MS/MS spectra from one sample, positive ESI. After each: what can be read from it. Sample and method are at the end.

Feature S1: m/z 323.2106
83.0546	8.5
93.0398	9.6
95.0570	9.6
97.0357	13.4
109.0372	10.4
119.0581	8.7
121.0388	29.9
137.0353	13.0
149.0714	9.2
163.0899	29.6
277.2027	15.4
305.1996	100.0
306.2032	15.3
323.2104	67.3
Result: Neutral losses: H2O to 305.1996. No formula scored well. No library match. Elutes at 284 s.

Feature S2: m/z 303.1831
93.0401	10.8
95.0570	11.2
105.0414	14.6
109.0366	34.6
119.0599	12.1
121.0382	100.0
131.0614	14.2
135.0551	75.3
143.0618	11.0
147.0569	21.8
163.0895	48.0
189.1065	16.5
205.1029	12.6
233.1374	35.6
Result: Low-mass fragments fit 119.0599 C7H7N2+. No formula scored well. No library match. Elutes at 291 s.

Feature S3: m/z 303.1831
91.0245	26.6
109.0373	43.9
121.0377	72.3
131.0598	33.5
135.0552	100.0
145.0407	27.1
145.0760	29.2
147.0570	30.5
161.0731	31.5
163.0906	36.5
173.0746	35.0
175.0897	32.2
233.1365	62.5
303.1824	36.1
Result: Low-mass fragments fit 145.0760 C9H9N2+, 131.0598 C8H7N2+. No formula scored well. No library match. Elutes at 288 s.

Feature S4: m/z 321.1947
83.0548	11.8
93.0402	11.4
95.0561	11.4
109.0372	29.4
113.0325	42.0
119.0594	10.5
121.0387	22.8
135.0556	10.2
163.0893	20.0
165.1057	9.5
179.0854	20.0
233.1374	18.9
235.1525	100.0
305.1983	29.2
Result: No formula scored well. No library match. Elutes at 292 s.

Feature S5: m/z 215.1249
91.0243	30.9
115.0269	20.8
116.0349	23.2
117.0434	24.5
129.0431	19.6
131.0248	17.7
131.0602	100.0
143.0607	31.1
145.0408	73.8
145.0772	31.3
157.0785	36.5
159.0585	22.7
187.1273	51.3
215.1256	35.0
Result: No formula scored well. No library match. Elutes at 289 s.

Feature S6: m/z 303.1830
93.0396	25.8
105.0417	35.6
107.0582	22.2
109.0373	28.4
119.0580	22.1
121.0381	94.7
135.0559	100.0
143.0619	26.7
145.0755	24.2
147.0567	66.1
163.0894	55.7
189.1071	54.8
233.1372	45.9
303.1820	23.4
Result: Low-mass fragments fit 145.0755 C9H9N2+. No formula scored well. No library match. Elutes at 289 s.

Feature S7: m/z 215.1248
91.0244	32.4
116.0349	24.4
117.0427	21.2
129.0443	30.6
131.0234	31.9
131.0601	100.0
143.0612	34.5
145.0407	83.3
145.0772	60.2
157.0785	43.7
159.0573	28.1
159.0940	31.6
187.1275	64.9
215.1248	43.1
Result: No formula scored well. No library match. Elutes at 287 s.

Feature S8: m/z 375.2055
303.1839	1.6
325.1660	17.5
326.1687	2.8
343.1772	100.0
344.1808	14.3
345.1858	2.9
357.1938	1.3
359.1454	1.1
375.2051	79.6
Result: Neutral losses: CH4O to 343.1772. Candidate ion formulas, none certain: C17H32N2O5P+, score 0.12. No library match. Elutes at 290 s.

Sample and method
Source given for the study: Several mushrooms species
Instrument: impact HD
Material: mushroom fruiting body tissue
Setting: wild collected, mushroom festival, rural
Extract: methanol
Title: Mount Pisgah Mushrooms 2019 Samples
